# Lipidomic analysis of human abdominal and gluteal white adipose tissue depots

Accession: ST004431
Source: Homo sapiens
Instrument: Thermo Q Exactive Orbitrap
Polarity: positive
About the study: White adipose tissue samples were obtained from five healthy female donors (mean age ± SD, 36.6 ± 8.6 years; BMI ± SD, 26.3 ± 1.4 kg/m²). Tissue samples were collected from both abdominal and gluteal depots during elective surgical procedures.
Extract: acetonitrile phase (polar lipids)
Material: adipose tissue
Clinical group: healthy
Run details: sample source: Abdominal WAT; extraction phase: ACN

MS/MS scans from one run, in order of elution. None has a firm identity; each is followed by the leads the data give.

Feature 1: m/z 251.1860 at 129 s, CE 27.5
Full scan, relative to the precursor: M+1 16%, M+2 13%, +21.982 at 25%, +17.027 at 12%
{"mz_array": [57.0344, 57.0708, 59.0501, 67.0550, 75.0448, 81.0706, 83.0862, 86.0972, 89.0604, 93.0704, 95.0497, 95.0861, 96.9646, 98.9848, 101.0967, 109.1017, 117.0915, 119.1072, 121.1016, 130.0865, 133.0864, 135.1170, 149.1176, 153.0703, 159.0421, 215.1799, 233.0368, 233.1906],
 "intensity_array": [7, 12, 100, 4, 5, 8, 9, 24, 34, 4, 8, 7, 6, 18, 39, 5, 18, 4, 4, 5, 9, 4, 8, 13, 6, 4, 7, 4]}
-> Fragments with one fitting formula: 149.1176 C7H17O3+, 133.0864 C6H13O3+, 117.0915 C6H13O2+, 101.0967 C6H13O+, 89.0604 C4H9O2+, 86.0972 C5H12N+. No formula scored well. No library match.

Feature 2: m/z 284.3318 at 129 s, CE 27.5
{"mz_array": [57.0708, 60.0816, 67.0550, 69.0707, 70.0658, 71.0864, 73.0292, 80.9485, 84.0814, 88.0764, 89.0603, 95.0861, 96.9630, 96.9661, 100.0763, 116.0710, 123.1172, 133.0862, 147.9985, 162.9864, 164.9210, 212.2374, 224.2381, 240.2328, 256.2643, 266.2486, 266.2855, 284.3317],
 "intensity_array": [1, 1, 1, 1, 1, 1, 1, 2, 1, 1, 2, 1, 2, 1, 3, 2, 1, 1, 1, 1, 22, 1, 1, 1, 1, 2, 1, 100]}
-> Best ion formula, uncertain: C19H42N+. The call may need more than this one scan. The spectrum may be mixed.

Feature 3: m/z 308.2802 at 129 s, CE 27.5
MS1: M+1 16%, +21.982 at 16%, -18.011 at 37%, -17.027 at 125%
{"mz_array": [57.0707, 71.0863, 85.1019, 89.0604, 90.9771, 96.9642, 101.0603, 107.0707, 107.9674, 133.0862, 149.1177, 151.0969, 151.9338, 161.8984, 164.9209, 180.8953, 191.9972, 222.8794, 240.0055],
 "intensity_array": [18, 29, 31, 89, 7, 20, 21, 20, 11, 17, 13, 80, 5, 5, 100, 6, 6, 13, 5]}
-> C16H38NO4+; most likely C16H34O4 as [M+NH4]+. No structure assigned. Class: Organooxygen compounds.
Possible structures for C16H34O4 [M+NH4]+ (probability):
- 2-[2-(2-decoxyethoxy)ethoxy]ethanol, CCCCCCCCCCOCCOCCOCCO: 0.39
- 2-[2-(2-decan-2-yloxyethoxy)ethoxy]ethanol, CCCCCCCCC(C)OCCOCCOCCO: 0.16
- 2-[2-[2-(3-methylnonoxy)ethoxy]ethoxy]ethanol, CCCCCCC(C)CCOCCOCCOCCO: 0.03
- 2-[2-(2-decan-3-yloxyethoxy)ethoxy]ethanol, CCCCCCCC(CC)OCCOCCOCCO: 0.03
- other: 0.39
Peak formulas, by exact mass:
- m/z 57.0707 C4H9+
- m/z 71.0863 C5H11+
- m/z 85.1019 C6H13+
- m/z 101.0603 C5H9O2+
- m/z 107.0707 C4H11O3+
- m/z 149.1177 C7H17O3+
- m/z 151.0969 C6H15O4+

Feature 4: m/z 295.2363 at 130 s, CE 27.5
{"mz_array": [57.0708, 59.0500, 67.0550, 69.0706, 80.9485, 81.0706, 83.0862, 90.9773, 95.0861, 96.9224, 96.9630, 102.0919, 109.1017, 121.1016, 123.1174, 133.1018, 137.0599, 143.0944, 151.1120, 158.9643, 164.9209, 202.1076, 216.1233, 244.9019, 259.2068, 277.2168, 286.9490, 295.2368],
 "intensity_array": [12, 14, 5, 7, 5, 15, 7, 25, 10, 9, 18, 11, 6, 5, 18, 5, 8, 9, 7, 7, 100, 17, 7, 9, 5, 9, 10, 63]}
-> Composition C15H32N2NaO2+; not identified further. This ion alone may not settle the call. Some main peaks are unassigned, so the spectrum may be mixed. The spectrum may be mixed.

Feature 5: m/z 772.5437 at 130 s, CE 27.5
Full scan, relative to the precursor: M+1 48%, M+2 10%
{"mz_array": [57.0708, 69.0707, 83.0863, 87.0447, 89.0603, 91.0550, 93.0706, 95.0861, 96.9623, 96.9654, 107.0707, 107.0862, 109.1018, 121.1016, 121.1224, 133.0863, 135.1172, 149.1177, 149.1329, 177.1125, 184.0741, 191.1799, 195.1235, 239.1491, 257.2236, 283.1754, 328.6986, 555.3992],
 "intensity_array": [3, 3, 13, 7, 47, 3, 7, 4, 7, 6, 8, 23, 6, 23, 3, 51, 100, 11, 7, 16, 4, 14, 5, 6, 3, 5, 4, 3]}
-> Best ion formula, uncertain: C38H78NO14+. The call may need more than this one scan.
Peak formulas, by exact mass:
- m/z 83.0863 C6H11+
- m/z 87.0447 C4H7O2+
- m/z 89.0603 C4H9O2+
- m/z 93.0706 C7H9+
- m/z 107.0707 C4H11O3+
- m/z 107.0862 C8H11+
- m/z 109.1018 C8H13+
- m/z 121.1016 C9H13+
- m/z 133.0863 C6H13O3+
- m/z 135.1172 C10H15+
- m/z 149.1177 C7H17O3+
- m/z 149.1329 C11H17+
- m/z 177.1125 C8H17O4+
- m/z 191.1799 C14H23+
- m/z 195.1235 C8H19O5+
- m/z 239.1491 C10H23O6+
- m/z 283.1754 C12H27O7+

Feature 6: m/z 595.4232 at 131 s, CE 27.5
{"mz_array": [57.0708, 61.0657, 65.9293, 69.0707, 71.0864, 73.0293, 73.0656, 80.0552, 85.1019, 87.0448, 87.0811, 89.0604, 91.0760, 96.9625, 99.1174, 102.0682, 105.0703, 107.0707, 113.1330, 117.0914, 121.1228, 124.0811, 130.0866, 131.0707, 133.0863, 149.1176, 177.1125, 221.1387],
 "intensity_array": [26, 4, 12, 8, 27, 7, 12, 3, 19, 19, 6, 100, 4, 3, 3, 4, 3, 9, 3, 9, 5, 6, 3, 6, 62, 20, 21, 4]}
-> Likely multiply charged ion. This ion alone may not settle the call.

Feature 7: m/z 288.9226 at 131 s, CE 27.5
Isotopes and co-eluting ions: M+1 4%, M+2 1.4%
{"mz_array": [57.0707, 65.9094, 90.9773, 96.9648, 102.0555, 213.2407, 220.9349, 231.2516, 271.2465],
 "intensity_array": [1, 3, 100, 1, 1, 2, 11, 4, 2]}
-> Likely inorganic or metal-containing ion.

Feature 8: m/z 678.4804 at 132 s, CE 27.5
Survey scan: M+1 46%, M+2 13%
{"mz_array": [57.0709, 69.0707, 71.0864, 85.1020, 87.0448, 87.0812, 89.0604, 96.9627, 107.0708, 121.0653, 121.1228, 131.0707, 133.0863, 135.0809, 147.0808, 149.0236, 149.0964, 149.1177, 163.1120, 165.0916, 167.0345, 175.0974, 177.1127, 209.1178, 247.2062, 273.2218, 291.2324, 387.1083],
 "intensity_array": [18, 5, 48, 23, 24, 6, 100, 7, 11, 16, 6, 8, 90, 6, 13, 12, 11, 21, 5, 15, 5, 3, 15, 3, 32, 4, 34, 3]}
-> [M+NH4]+ of C35H64O11; a weak lead is CC(C)CCCCCCc1ccc(OCCOCCOCCOCCOCCOCCOCCOCCOCCOCCO)cc1 or something close to it. Class: Phenol ethers.
Possible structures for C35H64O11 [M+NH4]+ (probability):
- CCCCCCCCCc1ccc(OCCOCCOCCOCCOCCOCCOCCOCCOCCOCCO)cc1: 0.29
- CCCCCCC(C)(C)c1ccc(OCCOCCOCCOCCOCCOCCOCCOCCOCCOCCO)cc1: 0.14
- CC(C)C(C)CC(C)(C)c1ccc(OCCOCCOCCOCCOCCOCCOCCOCCOCCOCCO)cc1: 0.06
- CC(C)CCCCCCc1ccc(OCCOCCOCCOCCOCCOCCOCCOCCOCCOCCO)cc1: 0.03
- other: 0.48
Peak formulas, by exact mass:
- m/z 57.0709 C4H9+
- m/z 69.0707 C5H9+
- m/z 71.0864 C5H11+
- m/z 85.1020 C6H13+
- m/z 87.0448 C4H7O2+
- m/z 87.0812 C5H11O+
- m/z 89.0604 C4H9O2+
- m/z 107.0708 C4H11O3+
- m/z 121.0653 C8H9O+
- m/z 131.0707 C6H11O3+
- m/z 133.0863 C6H13O3+
- m/z 135.0809 C9H11O+
- m/z 147.0808 C10H11O+
- m/z 149.0236 C8H5O3+
- m/z 149.0964 C10H13O+
- m/z 149.1177 C7H17O3+
- m/z 163.1120 C11H15O+
- m/z 165.0916 C10H13O2+
- m/z 167.0345 C8H7O4+
- m/z 177.1127 C8H17O4+
- m/z 247.2062 C17H27O+
- m/z 273.2218 C19H29O+
- m/z 291.2324 C19H31O2+

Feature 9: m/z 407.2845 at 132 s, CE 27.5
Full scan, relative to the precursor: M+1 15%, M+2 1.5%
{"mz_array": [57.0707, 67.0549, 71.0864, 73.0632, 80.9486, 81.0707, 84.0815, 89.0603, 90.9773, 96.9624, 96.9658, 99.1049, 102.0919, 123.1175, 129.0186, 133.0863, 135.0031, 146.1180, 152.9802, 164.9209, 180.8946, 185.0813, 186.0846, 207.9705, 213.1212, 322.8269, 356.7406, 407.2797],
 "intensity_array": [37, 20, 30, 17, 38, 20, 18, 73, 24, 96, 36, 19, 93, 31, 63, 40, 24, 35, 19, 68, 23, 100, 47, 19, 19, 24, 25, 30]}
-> Composition C20H40NO7+; not identified further. Class: Carboxylic acids and derivatives. What was isolated is the M+1 isotope of that ion.

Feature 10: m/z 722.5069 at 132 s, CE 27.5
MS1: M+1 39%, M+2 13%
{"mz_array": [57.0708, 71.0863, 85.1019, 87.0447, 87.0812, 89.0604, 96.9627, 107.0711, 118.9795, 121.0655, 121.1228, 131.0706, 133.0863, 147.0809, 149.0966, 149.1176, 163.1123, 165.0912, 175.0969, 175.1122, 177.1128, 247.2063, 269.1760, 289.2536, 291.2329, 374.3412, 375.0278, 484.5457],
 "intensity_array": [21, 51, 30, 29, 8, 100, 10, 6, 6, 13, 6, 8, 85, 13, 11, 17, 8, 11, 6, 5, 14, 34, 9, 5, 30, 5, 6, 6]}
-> [M+NH4]+ of C37H68O12; a weak lead is CCCCCCCCCc1ccc(OCCOCCOCCOCCOCCOCCOCCOCCOCCOCCOCCO)cc1 or something close to it. Class: Phenol ethers.
Possible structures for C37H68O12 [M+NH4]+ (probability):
- CCCCCCCCCc1ccc(OCCOCCOCCOCCOCCOCCOCCOCCOCCOCCOCCO)cc1: 0.37
- CCCCCCC(C)(C)c1ccc(OCCOCCOCCOCCOCCOCCOCCOCCOCCOCCOCCO)cc1: 0.11
- CCC(C)CCC(CC)c1ccc(OCCOCCOCCOCCOCCOCCOCCOCCOCCOCCOCCO)cc1: 0.06
- other: 0.46
Peak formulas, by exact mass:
- m/z 57.0708 C4H9+
- m/z 71.0863 C5H11+
- m/z 85.1019 C6H13+
- m/z 87.0447 C4H7O2+
- m/z 87.0812 C5H11O+
- m/z 89.0604 C4H9O2+
- m/z 107.0711 C4H11O3+
- m/z 121.0655 C8H9O+
- m/z 131.0706 C6H11O3+
- m/z 133.0863 C6H13O3+
- m/z 147.0809 C10H11O+
- m/z 149.0966 C10H13O+
- m/z 149.1176 C7H17O3+
- m/z 163.1123 C11H15O+
- m/z 165.0912 C10H13O2+
- m/z 175.0969 C8H15O4+
- m/z 175.1122 C12H15O+
- m/z 177.1128 C8H17O4+
- m/z 247.2063 C17H27O+
- m/z 269.1760 C15H25O4+
- m/z 289.2536 C20H33O+
- m/z 291.2329 C19H31O2+

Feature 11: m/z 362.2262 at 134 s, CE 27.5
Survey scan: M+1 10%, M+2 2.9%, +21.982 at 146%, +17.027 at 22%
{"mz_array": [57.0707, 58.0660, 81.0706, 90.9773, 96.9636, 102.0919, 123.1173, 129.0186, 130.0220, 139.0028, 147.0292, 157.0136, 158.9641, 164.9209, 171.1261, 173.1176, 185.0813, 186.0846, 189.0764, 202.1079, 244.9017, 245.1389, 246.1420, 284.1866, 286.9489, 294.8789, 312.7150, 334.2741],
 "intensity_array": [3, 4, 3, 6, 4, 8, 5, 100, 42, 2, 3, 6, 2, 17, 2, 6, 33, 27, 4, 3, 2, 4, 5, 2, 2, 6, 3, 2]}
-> Likely Tributyl citrate, CCCCOC(=O)CC(O)(CC(=O)OCCCC)C(=O)OCCCC (C18H32O7, [M+H]+). Class: Carboxylic acids and derivatives. What was isolated is the M+1 isotope of that ion.

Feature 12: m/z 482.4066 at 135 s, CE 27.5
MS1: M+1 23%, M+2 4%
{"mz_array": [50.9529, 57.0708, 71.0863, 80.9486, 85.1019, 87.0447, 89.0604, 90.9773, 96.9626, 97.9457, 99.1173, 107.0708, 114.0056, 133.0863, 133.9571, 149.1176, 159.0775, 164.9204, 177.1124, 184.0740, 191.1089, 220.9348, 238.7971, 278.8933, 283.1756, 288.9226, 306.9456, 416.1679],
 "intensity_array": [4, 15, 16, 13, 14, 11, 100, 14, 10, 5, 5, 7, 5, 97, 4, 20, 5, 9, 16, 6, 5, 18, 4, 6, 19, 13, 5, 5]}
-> C25H56NO7+; most likely C25H52O7 as [M+NH4]+. No structure assigned. Class: Organooxygen compounds.
Possible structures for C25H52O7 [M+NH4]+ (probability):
- CCCCCCCCCCCCCOCCOCCOCCOCCOCCOCCO: 0.14
- CCCCCCCCCCCC(C)OCCOCCOCCOCCOCCOCCO (in silico): 0.08
- other: 0.78
Peak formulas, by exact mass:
- m/z 57.0708 C4H9+
- m/z 71.0863 C5H11+
- m/z 85.1019 C6H13+
- m/z 87.0447 C4H7O2+
- m/z 99.1173 C7H15+
- m/z 107.0708 C4H11O3+
- m/z 149.1176 C7H17O3+
- m/z 283.1756 C12H27O7+

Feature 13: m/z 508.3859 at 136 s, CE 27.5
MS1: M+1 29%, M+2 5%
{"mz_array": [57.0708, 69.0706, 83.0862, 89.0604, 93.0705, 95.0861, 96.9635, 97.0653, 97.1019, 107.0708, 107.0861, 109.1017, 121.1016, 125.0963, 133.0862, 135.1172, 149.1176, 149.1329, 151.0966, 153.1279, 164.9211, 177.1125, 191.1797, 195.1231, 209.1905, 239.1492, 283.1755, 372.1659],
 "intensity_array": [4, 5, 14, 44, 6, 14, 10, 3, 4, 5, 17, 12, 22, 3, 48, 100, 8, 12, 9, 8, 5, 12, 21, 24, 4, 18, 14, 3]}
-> C26H54NO8+; most likely C26H50O8 as [M+NH4]+. No structure assigned.
Peak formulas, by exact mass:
- m/z 57.0708 C4H9+
- m/z 69.0706 C5H9+
- m/z 83.0862 C6H11+
- m/z 89.0604 C4H9O2+
- m/z 93.0705 C7H9+
- m/z 95.0861 C7H11+
- m/z 97.1019 C7H13+
- m/z 107.0708 C4H11O3+
- m/z 107.0861 C8H11+
- m/z 109.1017 C8H13+
- m/z 121.1016 C9H13+
- m/z 133.0862 C6H13O3+
- m/z 135.1172 C10H15+
- m/z 149.1176 C7H17O3+
- m/z 149.1329 C11H17+
- m/z 151.0966 C6H15O4+
- m/z 153.1279 C10H17O+
- m/z 177.1125 C8H17O4+
- m/z 191.1797 C14H23+
- m/z 195.1231 C8H19O5+
- m/z 239.1492 C10H23O6+
- m/z 283.1755 C12H27O7+

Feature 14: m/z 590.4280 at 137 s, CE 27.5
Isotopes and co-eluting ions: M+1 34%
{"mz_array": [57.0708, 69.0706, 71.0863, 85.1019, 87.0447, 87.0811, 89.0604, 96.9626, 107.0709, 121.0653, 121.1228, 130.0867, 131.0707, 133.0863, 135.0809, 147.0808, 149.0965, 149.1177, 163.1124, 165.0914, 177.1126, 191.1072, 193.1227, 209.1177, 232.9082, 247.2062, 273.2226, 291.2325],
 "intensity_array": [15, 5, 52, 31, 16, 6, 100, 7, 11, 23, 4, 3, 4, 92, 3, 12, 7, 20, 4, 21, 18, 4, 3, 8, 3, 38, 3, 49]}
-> [M+NH4]+ of C31H56O9; a weak lead is CCCCCCCCCc1ccc(OCCOCCOCCOCCOCCOCCOCCOCCO)cc1 or something close to it. Class: Phenol ethers.
Possible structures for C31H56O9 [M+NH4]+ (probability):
- CCCCCCCCCc1ccc(OCCOCCOCCOCCOCCOCCOCCOCCO)cc1: 0.42
- CCCCCCC(C)(C)c1ccc(OCCOCCOCCOCCOCCOCCOCCOCCO)cc1: 0.07
- CCC(C)CCC(CC)c1ccc(OCCOCCOCCOCCOCCOCCOCCOCCO)cc1: 0.03
- other: 0.48
Peak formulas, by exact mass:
- m/z 57.0708 C4H9+
- m/z 69.0706 C5H9+
- m/z 71.0863 C5H11+
- m/z 85.1019 C6H13+
- m/z 87.0447 C4H7O2+
- m/z 87.0811 C5H11O+
- m/z 107.0709 C4H11O3+
- m/z 121.0653 C8H9O+
- m/z 131.0707 C6H11O3+
- m/z 147.0808 C10H11O+
- m/z 149.0965 C10H13O+
- m/z 149.1177 C7H17O3+
- m/z 165.0914 C10H13O2+
- m/z 191.1072 C12H15O2+
- m/z 209.1177 C12H17O3+
- m/z 247.2062 C17H27O+
- m/z 291.2325 C19H31O2+

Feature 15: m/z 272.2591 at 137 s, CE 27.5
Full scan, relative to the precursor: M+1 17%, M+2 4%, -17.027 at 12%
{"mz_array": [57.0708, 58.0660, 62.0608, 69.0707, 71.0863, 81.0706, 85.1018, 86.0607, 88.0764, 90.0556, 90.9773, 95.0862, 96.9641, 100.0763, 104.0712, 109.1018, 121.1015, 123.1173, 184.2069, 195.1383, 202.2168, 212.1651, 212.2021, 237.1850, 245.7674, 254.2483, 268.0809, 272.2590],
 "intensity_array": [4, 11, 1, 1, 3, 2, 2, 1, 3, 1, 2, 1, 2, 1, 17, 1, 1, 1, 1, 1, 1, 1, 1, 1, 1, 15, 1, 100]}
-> Likely 2-(Dodecyldimethylammonio)acetate, CCCCCCCCCCCC[N+](C)(C)CC(=O)[O-] or a close isomer (C16H33NO2, [M+H]+).
Possible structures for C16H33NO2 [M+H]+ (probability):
- 2-(Dodecyldimethylammonio)acetate, CCCCCCCCCCCC[N+](C)(C)CC(=O)[O-]: 0.71
- other: 0.29
Peak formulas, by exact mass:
- m/z 57.0708 C4H9+
- m/z 58.0660 C3H8N+
- m/z 62.0608 C2H8NO+
- m/z 71.0863 C5H11+
- m/z 81.0706 C6H9+
- m/z 85.1018 C6H13+
- m/z 86.0607 C4H8NO+
- m/z 88.0764 C4H10NO+
- m/z 90.0556 C3H8NO2+
- m/z 95.0862 C7H11+
- m/z 100.0763 C5H10NO+
- m/z 104.0712 C4H10NO2+
- m/z 109.1018 C8H13+
- m/z 123.1173 C9H15+
- m/z 184.2069 C12H26N+
- m/z 212.2021 C13H26NO+
- m/z 254.2483 C16H32NO+
- m/z 272.2590 precursor

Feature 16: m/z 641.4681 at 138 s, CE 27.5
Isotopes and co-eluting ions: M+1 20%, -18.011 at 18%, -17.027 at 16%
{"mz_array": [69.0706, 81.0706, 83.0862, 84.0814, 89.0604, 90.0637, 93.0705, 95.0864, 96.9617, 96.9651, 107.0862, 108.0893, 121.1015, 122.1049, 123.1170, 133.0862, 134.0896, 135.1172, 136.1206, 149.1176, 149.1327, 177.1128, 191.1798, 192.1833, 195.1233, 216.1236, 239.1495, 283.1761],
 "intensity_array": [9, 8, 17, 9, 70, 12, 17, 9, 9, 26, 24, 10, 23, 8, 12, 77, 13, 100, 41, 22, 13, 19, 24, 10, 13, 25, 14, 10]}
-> Fragments with one fitting formula: 149.1327 C11H17+, 149.1176 C7H17O3+, 135.1172 C10H15+, 133.0862 C6H13O3+, 123.1170 C9H15+, 121.1015 C9H13+, 107.0862 C8H11+, 93.0705 C7H9+, 89.0604 C4H9O2+, 84.0814 C5H10N+, 83.0862 C6H11+, 81.0706 C6H9+. No formula scored well. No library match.

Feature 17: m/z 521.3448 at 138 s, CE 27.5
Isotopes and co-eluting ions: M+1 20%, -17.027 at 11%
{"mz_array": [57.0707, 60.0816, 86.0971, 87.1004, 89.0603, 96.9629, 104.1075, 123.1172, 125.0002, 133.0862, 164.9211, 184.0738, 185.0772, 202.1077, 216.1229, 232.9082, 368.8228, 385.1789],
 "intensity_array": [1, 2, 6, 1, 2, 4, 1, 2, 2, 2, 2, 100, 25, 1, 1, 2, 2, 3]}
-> Likely the lipid LPC 18:2 (C26H50NO7P, [M+H]+). What was isolated is the M+1 isotope of that ion.

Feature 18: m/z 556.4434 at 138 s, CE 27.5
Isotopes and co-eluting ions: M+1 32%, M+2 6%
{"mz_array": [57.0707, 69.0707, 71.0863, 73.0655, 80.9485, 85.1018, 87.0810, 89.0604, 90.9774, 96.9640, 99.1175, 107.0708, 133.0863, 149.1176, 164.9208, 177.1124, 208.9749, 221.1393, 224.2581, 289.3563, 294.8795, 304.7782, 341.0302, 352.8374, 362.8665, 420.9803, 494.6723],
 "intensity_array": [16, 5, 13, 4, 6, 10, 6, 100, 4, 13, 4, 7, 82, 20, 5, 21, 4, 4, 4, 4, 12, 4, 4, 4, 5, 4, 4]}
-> [M+NH4]+ of C28H58O9; a weak lead is Octaethylene glycol monododecyl ether, CCCCCCCCCCCCOCCOCCOCCOCCOCCOCCOCCOCCO or something close to it. Class: Organooxygen compounds.
Possible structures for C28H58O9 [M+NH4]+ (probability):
- Octaethylene glycol monododecyl ether, CCCCCCCCCCCCOCCOCCOCCOCCOCCOCCOCCOCCO: 0.67
- other: 0.33
Peak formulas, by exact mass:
- m/z 57.0707 C4H9+
- m/z 69.0707 C5H9+
- m/z 71.0863 C5H11+
- m/z 73.0655 C4H9O+
- m/z 85.1018 C6H13+
- m/z 87.0810 C5H11O+
- m/z 89.0604 C4H9O2+
- m/z 107.0708 C4H11O3+
- m/z 133.0863 C6H13O3+
- m/z 149.1176 C7H17O3+
- m/z 177.1124 C8H17O4+
- m/z 221.1393 C10H21O5+

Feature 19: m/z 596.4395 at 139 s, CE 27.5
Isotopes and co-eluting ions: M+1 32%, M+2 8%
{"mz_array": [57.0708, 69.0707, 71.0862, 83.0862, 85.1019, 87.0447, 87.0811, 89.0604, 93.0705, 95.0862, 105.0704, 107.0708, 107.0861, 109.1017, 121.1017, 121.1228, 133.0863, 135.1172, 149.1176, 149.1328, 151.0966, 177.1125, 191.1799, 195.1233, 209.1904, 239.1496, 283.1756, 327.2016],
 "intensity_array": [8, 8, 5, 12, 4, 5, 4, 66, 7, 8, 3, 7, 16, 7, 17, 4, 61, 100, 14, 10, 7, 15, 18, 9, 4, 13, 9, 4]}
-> Best ion formula, uncertain: C30H62NO10+.
Peak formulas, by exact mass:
- m/z 57.0708 C4H9+
- m/z 69.0707 C5H9+
- m/z 71.0862 C5H11+
- m/z 83.0862 C6H11+
- m/z 87.0447 C4H7O2+
- m/z 89.0604 C4H9O2+
- m/z 93.0705 C7H9+
- m/z 95.0862 C7H11+
- m/z 107.0708 C4H11O3+
- m/z 107.0861 C8H11+
- m/z 109.1017 C8H13+
- m/z 121.1017 C9H13+
- m/z 133.0863 C6H13O3+
- m/z 135.1172 C10H15+
- m/z 149.1176 C7H17O3+
- m/z 149.1328 C11H17+
- m/z 151.0966 C6H15O4+
- m/z 177.1125 C8H17O4+
- m/z 191.1799 C14H23+
- m/z 195.1233 C8H19O5+
- m/z 239.1496 C10H23O6+
- m/z 283.1756 C12H27O7+
- m/z 327.2016 C14H31O8+
